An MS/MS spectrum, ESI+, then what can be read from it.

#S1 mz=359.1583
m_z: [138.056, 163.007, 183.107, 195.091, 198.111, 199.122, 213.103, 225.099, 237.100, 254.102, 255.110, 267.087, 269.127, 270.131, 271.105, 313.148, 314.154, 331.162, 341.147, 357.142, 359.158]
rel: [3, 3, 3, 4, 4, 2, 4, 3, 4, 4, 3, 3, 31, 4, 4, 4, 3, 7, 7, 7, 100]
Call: Losses from the precursor: H2O to 341.147, CO to 331.162, C6H10O4 to 213.103. Observed at 3.3 min.

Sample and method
Source given for the study: food metagenome
Mass spectrometer: maXis
Run details: method: C18 RP-UHPLC, Bruker maXis Impact Q-TOF, positive mode LC-MS/MS; material: food and beverage; extract: ethanol
Project: Global Foodomics dataset 3500
